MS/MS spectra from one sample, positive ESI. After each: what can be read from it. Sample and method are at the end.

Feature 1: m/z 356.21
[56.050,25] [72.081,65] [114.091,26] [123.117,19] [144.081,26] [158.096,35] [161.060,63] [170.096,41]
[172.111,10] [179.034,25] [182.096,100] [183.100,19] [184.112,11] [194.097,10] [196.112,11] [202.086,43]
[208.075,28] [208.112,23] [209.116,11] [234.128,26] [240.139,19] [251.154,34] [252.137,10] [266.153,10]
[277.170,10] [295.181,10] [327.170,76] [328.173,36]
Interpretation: Probably not a sample metabolite as such: calcium adduct ion, CaC15H32N4O3+. Estimated probability 0.54. Retention time: 2.9 min.

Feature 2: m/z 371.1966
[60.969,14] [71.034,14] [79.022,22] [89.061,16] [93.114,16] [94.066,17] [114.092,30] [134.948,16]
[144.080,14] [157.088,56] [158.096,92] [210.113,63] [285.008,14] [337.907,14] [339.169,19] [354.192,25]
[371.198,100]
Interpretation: Low-mass fragments fit 158.096 C11H12N+, 114.092 C6H12NO+, 94.066 C6H8N+. Retention time: 2.9 min.

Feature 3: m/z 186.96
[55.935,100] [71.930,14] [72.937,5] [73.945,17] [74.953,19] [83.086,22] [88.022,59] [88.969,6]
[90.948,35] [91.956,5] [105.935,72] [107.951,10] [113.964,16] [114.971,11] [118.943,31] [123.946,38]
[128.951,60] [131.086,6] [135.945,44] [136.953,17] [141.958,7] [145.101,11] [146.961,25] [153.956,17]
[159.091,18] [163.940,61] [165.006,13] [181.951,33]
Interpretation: Reads as inorganic or metal-containing ion. Estimated probability 0.80. Retention time: 2.9 min.

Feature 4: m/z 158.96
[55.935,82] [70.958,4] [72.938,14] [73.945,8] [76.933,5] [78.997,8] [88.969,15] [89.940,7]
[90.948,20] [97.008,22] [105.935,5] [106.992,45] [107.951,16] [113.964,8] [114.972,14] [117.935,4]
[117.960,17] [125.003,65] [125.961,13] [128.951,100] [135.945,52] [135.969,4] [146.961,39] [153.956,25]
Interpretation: Reads as inorganic or metal-containing ion. Estimated probability 0.80. Retention time: 2.9 min.

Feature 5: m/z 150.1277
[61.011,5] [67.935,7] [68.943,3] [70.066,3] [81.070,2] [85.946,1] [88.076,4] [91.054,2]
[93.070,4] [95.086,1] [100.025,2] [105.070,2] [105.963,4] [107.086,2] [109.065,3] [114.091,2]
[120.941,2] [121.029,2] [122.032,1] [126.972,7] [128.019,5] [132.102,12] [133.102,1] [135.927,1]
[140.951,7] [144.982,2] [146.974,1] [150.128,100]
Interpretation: Low-mass fragments fit 107.086 C8H11+, 105.070 C8H9+, 95.086 C7H11+, 93.070 C7H9+, 91.054 C7H7+, 81.070 C6H9+, 70.066 C4H8N+. Retention time: 2.9 min.

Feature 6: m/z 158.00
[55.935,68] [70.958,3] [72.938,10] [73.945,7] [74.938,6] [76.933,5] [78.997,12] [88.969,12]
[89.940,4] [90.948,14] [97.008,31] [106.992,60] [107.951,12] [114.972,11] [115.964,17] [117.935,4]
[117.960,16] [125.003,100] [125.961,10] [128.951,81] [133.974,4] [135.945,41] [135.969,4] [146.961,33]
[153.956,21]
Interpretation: Reads as inorganic or metal-containing ion. Estimated probability 0.80. Retention time: 2.9 min.

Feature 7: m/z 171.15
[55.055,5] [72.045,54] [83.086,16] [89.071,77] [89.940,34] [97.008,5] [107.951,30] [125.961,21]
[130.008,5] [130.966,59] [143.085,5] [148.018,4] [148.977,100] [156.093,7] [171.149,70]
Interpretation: Low-mass fragments fit 89.071 C3H9N2O+, 83.086 C6H11+, 72.045 C3H6NO+, 55.055 C4H7+. Retention time: 2.9 min.

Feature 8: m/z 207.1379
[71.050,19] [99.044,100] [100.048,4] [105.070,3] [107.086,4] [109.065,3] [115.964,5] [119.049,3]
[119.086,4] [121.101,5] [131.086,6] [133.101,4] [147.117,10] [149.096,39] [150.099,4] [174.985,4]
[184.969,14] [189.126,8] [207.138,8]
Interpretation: Low-mass fragments fit 147.117 C11H15+, 131.086 C10H11+, 99.044 C5H7O2+, 71.050 C4H7O+. Retention time: 2.9 min.

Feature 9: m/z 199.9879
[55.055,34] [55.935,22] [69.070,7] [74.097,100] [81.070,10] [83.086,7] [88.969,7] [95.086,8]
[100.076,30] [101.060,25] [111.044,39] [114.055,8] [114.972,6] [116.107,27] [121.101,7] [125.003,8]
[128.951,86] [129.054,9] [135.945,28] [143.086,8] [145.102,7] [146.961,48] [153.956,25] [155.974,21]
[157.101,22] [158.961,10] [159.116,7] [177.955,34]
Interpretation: Probably not a sample metabolite as such: iron adduct ion, FeC5H8N2O3+. Estimated probability 0.96. Retention time: 2.9 min.

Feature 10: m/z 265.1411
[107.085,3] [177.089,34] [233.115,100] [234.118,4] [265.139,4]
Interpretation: Unknown. Retention time: 2.9 min.

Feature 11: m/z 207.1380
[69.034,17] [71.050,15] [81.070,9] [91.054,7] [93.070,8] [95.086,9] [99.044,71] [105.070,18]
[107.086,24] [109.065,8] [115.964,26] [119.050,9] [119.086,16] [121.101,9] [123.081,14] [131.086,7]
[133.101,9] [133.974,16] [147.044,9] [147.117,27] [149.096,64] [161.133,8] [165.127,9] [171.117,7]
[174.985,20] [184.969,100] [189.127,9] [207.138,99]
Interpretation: Low-mass fragments fit 161.133 C12H17+, 149.096 C10H13O+, 147.117 C11H15+, 131.086 C10H11+, 123.081 C8H11O+, 119.086 C9H11+, 109.065 C7H9O+, 107.086 C8H11+, 105.070 C8H9+, 99.044 C5H7O2+, 95.086 C7H11+, 93.070 C7H9+, 91.054 C7H7+, 81.070 C6H9+, 71.050 C4H7O+, 69.034 C4H5O+. Retention time: 2.9 min.

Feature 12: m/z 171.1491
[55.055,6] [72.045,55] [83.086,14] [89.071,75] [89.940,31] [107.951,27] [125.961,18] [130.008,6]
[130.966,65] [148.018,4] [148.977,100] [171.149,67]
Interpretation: Low-mass fragments fit 89.071 C3H9N2O+, 83.086 C6H11+, 72.045 C3H6NO+, 55.055 C4H7+. Retention time: 2.9 min.

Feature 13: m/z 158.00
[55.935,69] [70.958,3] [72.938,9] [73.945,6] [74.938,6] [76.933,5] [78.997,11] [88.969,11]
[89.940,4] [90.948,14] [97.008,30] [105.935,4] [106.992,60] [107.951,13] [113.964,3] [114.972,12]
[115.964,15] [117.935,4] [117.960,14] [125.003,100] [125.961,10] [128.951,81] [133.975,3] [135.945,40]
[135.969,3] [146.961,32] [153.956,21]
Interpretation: Reads as inorganic or metal-containing ion. Estimated probability 0.80. Retention time: 2.9 min.

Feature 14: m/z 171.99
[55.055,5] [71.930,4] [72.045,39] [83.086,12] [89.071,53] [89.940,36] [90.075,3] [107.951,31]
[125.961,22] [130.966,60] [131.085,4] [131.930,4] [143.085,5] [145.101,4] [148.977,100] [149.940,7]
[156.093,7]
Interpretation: Reads as inorganic or metal-containing ion. Estimated probability 0.80. Retention time: 2.9 min.

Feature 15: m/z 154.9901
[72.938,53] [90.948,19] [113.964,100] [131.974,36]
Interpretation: Reads as inorganic or metal-containing ion. Estimated probability 0.80. Retention time: 2.9 min.

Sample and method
Organism or sample type: Euphorbiaceae
Mass spectrometer: Q-Exactive Plus
Preparation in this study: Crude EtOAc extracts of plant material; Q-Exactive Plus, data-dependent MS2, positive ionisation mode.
Extract: ethyl acetate
Method: Q-Exactive Plus, ddMS2, positive mode
Setting: New Caledonia
Material: plant crude extract
Study: New Caledonian Euphorbiaceae part1
Tags: euphorbiaceae, new-caledonia
